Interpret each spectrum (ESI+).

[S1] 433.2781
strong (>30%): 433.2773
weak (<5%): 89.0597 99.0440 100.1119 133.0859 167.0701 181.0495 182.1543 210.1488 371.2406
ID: Small ions: 133.0859 C6H13O3+, 100.1119 C6H14N+, 99.0440 C5H7O2+, 89.0597 C4H9O2+. Often a marker: 133.0859 (polyethylene glycol unit), 89.0597 (polyethylene glycol unit); isomers are possible. Observed at 4.2 min.

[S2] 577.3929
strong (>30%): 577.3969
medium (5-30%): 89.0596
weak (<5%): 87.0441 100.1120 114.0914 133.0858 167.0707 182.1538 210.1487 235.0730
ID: Small ions: 167.0707 C9H11O3+, 133.0858 C6H13O3+, 114.0914 C6H12NO+, 100.1120 C6H14N+, 89.0596 C4H9O2+, 87.0441 C4H7O2+. Often a marker: 133.0858 (polyethylene glycol unit), 89.0596 (polyethylene glycol unit); isomers are possible. Observed at 4.2 min.

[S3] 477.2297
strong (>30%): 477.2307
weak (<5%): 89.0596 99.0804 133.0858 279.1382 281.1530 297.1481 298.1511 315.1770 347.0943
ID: Ion C20H38NaO11+, likely [M+Na]+ of C20H38O11; structure open. Likely class: Fatty Acyls. This ion alone may not settle the call. Estimated probability 0.92. Observed at 4.3 min.
Peak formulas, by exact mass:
- 477.2307 C20H38NaO11+ (precursor)
- 347.0943 C12H20NaO10+
- 315.1770 C14H28NaO6+
- 133.0858 C6H13O3+
- 99.0804 C6H11O+
- 89.0596 C4H9O2+

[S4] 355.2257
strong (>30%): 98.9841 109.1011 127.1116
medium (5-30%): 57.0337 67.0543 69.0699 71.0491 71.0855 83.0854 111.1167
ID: Small ions: 127.1116 C8H15O+, 111.1167 C8H15+, 109.1011 C8H13+, 83.0854 C6H11+, 71.0855 C5H11+, 71.0491 C4H7O+, 69.0699 C5H9+, 67.0543 C5H7+, 57.0337 C3H5O+. Observed at 4.4 min.

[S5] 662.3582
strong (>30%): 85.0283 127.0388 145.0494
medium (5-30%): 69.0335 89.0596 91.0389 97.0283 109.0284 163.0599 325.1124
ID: Ion C28H56NO16+, likely [M+NH4]+ of C28H52O16; structure open. Estimated probability 0.88. Observed at 4.5 min.
Peak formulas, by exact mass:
- 325.1124 C12H21O10+
- 163.0599 C6H11O5+
- 145.0494 C6H9O4+
- 127.0388 C6H7O3+
- 109.0284 C6H5O2+
- 97.0283 C5H5O2+
- 91.0389 C3H7O3+
- 89.0596 C4H9O2+
- 85.0283 C4H5O2+
- 69.0335 C4H5O+

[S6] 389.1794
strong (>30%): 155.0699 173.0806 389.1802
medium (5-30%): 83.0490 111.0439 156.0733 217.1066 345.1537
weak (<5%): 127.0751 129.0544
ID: [M+H]+ of C18H28O9; best candidate, uncertain: 1,4,7,14,17-pentaoxacyclotricosane-8,13,18,23-tetrone, O=C1CCCCC(=O)OCCOC(=O)CCCCC(=O)OCCOCCO1. Estimated probability 0.65. Observed at 4.6 min.
Candidates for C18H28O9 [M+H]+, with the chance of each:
- 1,4,7,14,17-pentaoxacyclotricosane-8,13,18,23-tetrone, O=C1CCCCC(=O)OCCOC(=O)CCCCC(=O)OCCOCCO1: 0.65
- none of these: 0.35
Peak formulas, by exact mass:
- 389.1802 C18H29O9+ (precursor)
- 345.1537 C16H25O8+ (loss of C2H4O)
- 217.1066 C10H17O5+
- 173.0806 C8H13O4+
- 155.0699 C8H11O3+
- 129.0544 C6H9O3+
- 127.0751 C7H11O2+
- 111.0439 C6H7O2+
- 83.0490 C5H7O+

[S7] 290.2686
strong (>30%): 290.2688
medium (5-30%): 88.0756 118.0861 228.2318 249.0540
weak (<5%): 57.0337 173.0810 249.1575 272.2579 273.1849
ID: Best ion formula, uncertain: C16H36NO3+. Estimated probability 0.86. Observed at 4.6 min.
Candidates, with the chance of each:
- 16-hydroxypalmitic acid, O=C(O)CCCCCCCCCCCCCCCO as [M+NH4]+: 0.07
- 1-[bis(2-hydroxyethyl)amino]dodecan-2-ol, CCCCCCCCCCC(O)CN(CCO)CCO as [M+H]+: 0.03
- none of these: 0.90
Peak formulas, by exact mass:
- 290.2688 C16H36NO3+ (precursor)
- 272.2579 C16H34NO2+ (loss of H2O)
- 228.2318 C14H30NO+ (loss of C2H6O2)
- 118.0861 C5H12NO2+
- 88.0756 C4H10NO+
- 57.0337 C3H5O+

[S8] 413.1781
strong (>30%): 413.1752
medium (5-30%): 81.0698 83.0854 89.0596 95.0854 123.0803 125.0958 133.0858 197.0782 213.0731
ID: Small ions: 133.0858 C6H13O3+, 125.0958 C8H13O+, 123.0803 C8H11O+, 95.0854 C7H11+, 89.0596 C4H9O2+, 83.0854 C6H11+, 81.0698 C6H9+. Often a marker: 133.0858 (polyethylene glycol unit), 89.0596 (polyethylene glycol unit); isomers are possible. Candidate ion formulas, none certain: C18H30NaO9+ (score 0.26, explains 96%). Observed at 4.7 min.

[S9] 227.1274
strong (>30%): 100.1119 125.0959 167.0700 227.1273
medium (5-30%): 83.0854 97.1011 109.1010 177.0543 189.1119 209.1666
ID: The ion is C12H19O4+. Possibly formed in the source. Estimated probability 0.99. Observed at 4.8 min.
Peak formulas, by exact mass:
- 227.1273 C12H19O4+ (precursor)
- 189.1119 C9H17O4+ (loss of C3H2)
- 167.0700 C9H11O3+ (loss of C3H8O)
- 125.0959 C8H13O+
- 109.1010 C8H13+
- 97.1011 C7H13+
- 83.0854 C6H11+

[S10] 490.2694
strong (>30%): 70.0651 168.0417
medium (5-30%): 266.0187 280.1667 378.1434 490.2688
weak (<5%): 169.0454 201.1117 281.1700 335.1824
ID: Candidate ion formulas, none certain: C29H36N3O4+ (score 0.57, explains 91%). The first would be C29H35N3O4 as [M+H]+. If C29H36N3O4+: fragment formulas: 378.1434 C21H20N3O4+, 70.0651 C4H8N+. Observed at 4.9 min.

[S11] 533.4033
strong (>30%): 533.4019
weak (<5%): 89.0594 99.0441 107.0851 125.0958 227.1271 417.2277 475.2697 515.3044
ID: Ion C28H54N4NaO4+, likely [M+Na]+ of C28H54N4O4; structure open. This ion alone may not settle the call. Estimated probability 0.90. Observed at 4.9 min.
Peak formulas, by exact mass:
- 533.4019 C28H54N4NaO4+ (precursor)
- 125.0958 C8H13O+
- 107.0851 C8H11+
- 99.0441 C5H7O2+

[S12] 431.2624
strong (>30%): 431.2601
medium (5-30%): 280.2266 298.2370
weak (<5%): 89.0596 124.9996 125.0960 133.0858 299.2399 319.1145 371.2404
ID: Losses from the precursor: C2H4O2 to 371.2404. Small ions: 133.0858 C6H13O3+, 125.0960 C8H13O+, 89.0596 C4H9O2+. Often a marker: 133.0858 (polyethylene glycol unit), 89.0596 (polyethylene glycol unit); isomers are possible. Observed at 4.9 min.

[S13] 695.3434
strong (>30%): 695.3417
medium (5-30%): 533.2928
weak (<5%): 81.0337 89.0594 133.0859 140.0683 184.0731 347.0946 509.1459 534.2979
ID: Tentatively CCCCCCCCCCCCOC1OC(CO)C(OC2OC(CO)C(OC3OC(CO)C(O)C(O)C3O)C(O)C2O)C(O)C1O or a related isomer (C30H56O16, [M+Na]+). This ion alone may not settle the call. Estimated probability 0.51. Observed at 5.0 min.
Peak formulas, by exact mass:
- 695.3417 C30H56NaO16+ (precursor)
- 533.2928 C24H46NaO11+
- 509.1459 C18H30NaO15+
- 347.0946 C12H20NaO10+
- 184.0731 C9H12O4+•
- 133.0859 C6H13O3+
- 89.0594 C4H9O2+
- 81.0337 C5H5O+

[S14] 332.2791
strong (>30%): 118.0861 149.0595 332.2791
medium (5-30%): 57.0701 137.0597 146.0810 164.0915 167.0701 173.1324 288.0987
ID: Best ion formula, uncertain: C18H38NO4+. Estimated probability 0.59. Observed at 5.1 min.
Peak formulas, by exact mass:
- 332.2791 C18H38NO4+ (precursor)
- 173.1324 C13H17+
- 164.0915 C6H14NO4+
- 146.0810 C6H12NO3+
- 137.0597 C8H9O2+
- 118.0861 C5H12NO2+
- 57.0701 C4H9+

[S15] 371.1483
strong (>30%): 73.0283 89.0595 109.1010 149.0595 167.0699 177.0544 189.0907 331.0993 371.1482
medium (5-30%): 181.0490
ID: Best ion formula, uncertain: C21H23O6+. Estimated probability 0.77. Observed at 5.3 min.
Peak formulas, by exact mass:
- 371.1482 C21H23O6+ (precursor)
- 189.0907 C12H13O2+
- 181.0490 C9H9O4+
- 177.0544 C10H9O3+
- 167.0699 C9H11O3+
- 149.0595 C9H9O2+
- 109.1010 C8H13+
- 73.0283 C3H5O2+

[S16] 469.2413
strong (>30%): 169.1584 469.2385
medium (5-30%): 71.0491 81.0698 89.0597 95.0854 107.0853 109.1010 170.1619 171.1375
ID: Small ions: 171.1375 C10H19O2+, 169.1584 C11H21O+, 109.1010 C8H13+, 107.0853 C8H11+, 95.0854 C7H11+, 89.0597 C4H9O2+, 81.0698 C6H9+, 71.0491 C4H7O+. Candidate ion formulas, none certain: C24H37O9+ (score 0.21, explains 94%). Observed at 5.5 min.

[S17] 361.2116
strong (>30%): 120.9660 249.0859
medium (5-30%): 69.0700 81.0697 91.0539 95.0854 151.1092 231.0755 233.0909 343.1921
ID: Small ions: 95.0854 C7H11+, 91.0539 C7H7+, 81.0697 C6H9+, 69.0700 C5H9+. Observed at 5.6 min.

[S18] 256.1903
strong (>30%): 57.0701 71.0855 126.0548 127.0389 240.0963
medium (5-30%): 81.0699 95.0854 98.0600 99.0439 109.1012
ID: Ion C14H26NO3+, likely [M+H]+ of C14H25NO3; structure open. Estimated probability 0.90. Observed at 5.6 min.
Peak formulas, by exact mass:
- 127.0389 C6H7O3+
- 126.0548 C6H8NO2+
- 109.1012 C8H13+
- 99.0439 C5H7O2+
- 98.0600 C5H8NO+
- 95.0854 C7H11+
- 81.0699 C6H9+
- 71.0855 C5H11+
- 57.0701 C4H9+

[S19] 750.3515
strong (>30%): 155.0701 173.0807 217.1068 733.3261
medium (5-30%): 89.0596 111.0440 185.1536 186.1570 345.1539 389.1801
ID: Losses from the precursor: NH3 to 733.3261. Small ions: 173.0807 C8H13O4+, 155.0701 C8H11O3+, 111.0440 C6H7O2+, 89.0596 C4H9O2+. Candidate ion formulas, none certain: C38H56NO12S+ (score 0.28, explains 87%). Observed at 5.9 min.

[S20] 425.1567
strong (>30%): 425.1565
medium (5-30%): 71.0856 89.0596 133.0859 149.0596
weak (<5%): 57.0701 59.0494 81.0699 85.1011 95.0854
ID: Ion C22H26NaO7+, likely [M+Na]+ of C22H26O7; structure open. A better scan would help confirm this. Estimated probability 0.71. Observed at 6.0 min.
Peak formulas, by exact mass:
- 425.1565 C22H26NaO7+ (precursor)
- 149.0596 C9H9O2+
- 133.0859 C6H13O3+
- 95.0854 C7H11+
- 89.0596 C4H9O2+
- 85.1011 C6H13+
- 81.0699 C6H9+
- 71.0856 C5H11+
- 59.0494 C3H7O+
- 57.0701 C4H9+

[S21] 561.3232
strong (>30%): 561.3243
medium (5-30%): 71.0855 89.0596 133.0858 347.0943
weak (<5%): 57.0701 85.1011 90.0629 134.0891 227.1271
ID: Small ions: 133.0858 C6H13O3+, 89.0596 C4H9O2+, 85.1011 C6H13+, 71.0855 C5H11+, 57.0701 C4H9+. Often a marker: 133.0858 (polyethylene glycol unit), 89.0596 (polyethylene glycol unit); isomers are possible. Observed at 6.1 min.

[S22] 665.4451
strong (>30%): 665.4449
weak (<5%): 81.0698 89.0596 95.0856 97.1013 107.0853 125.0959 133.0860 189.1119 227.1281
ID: Best ion formula, uncertain: C32H66NaO12+. This ion alone may not settle the call. Estimated probability 0.58. Observed at 6.3 min.
Peak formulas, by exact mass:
- 665.4449 C32H66NaO12+ (precursor)
- 227.1281 C12H19O4+
- 189.1119 C9H17O4+
- 133.0860 C6H13O3+
- 125.0959 C8H13O+
- 107.0853 C8H11+
- 97.1013 C7H13+
- 95.0856 C7H11+
- 89.0596 C4H9O2+
- 81.0698 C6H9+

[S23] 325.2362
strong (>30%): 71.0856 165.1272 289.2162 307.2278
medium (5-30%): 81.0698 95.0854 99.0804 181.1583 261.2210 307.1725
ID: Ion C19H33O4+, likely [M+H]+ of C19H32O4; structure open. Estimated probability 0.92. Observed at 6.3 min.
Peak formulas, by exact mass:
- 289.2162 C19H29O2+ (loss of 2 H2O)
- 261.2210 C18H29O+ (loss of CH2O2 + H2O)
- 181.1583 C12H21O+
- 165.1272 C11H17O+
- 99.0804 C6H11O+
- 95.0854 C7H11+
- 81.0698 C6H9+
- 71.0856 C5H11+

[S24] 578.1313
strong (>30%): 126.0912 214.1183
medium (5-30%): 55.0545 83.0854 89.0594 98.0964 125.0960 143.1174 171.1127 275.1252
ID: Small ions: 171.1127 C8H15N2O2+, 143.1174 C7H15N2O+, 126.0912 C7H12NO+, 125.0960 C8H13O+, 98.0964 C6H12N+, 89.0594 C4H9O2+, 83.0854 C6H11+, 55.0545 C4H7+. Candidate ion formulas, none certain: C17H28N3O19+ (score 0.19, explains 94%). Observed at 6.4 min.

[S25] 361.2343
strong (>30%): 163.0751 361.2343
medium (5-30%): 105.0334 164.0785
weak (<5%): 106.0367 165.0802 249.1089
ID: Best ion formula, uncertain: C20H34NaO4+. Estimated probability 0.73. Observed at 6.7 min.
Peak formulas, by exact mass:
- 361.2343 C20H34NaO4+ (precursor)
- 163.0751 C10H11O2+
- 105.0334 C7H5O+

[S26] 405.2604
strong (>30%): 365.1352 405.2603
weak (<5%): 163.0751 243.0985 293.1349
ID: The ion is C22H38NaO5+. This ion alone may not settle the call. Observed at 6.7 min.

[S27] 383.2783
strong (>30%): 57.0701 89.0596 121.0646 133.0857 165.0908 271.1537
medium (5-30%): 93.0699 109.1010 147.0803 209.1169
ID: Likely Triton X-45(n=4), CC(C)(C)CC(C)(C)c1ccc(OCCOCCOCCOCCO)cc1 (C22H38O5, [M+H]+). Likely class: Benzene and substituted derivatives. Estimated probability 0.76. Observed at 6.7 min.
Candidates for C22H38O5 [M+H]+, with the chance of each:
- Triton X-45(n=4), CC(C)(C)CC(C)(C)c1ccc(OCCOCCOCCOCCO)cc1: 0.76
- none of these: 0.24
Peak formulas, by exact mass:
- 271.1537 C14H23O5+
- 209.1169 C12H17O3+
- 165.0908 C10H13O2+
- 147.0803 C10H11O+
- 121.0646 C8H9O+
- 109.1010 C8H13+
- 93.0699 C7H9+
- 57.0701 C4H9+

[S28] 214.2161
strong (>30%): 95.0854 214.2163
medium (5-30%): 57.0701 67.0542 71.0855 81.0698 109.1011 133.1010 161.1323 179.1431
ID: Best ion formula, uncertain: C13H28NO+. Estimated probability 0.88. Observed at 6.9 min.
Peak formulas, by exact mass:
- 214.2163 C13H28NO+ (precursor)
- 109.1011 C8H13+
- 95.0854 C7H11+
- 81.0698 C6H9+
- 71.0855 C5H11+
- 67.0542 C5H7+
- 57.0701 C4H9+

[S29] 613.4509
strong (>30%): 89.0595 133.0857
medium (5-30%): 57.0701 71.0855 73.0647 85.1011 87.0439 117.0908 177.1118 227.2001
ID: Tentatively CCCCCCCCCCCOCCOCCOCCOCCOCCOCCOCCOCCOCCOCCO or a related isomer (C31H64O11, [M+H]+). Estimated probability 0.56. Observed at 6.9 min.
Candidates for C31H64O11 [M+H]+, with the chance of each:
- CCCCCCCCCCCOCCOCCOCCOCCOCCOCCOCCOCCOCCOCCO: 0.56
- none of these: 0.44
Peak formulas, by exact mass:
- 227.2001 C14H27O2+
- 177.1118 C8H17O4+
- 133.0857 C6H13O3+
- 117.0908 C6H13O2+
- 89.0595 C4H9O2+
- 87.0439 C4H7O2+
- 85.1011 C6H13+
- 73.0647 C4H9O+
- 71.0855 C5H11+
- 57.0701 C4H9+

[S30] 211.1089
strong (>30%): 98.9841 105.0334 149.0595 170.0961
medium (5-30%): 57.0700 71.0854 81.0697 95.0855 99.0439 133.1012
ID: Best ion formula, uncertain: C8H20O4P+. The call may need more than this one scan. Some main peaks are unassigned, so the spectrum may be mixed. Observed at 6.9 min.

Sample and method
Source given for the study: built environment
Acquired on: Q Exactive
Material: cloth surface swab
Method: C18 positive ESI Q Exactive Plus
Surface location: elevatorFloor
Extract: 50% ethanol
Setting: research building
Title: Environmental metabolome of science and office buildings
Tags: built environment
Accession: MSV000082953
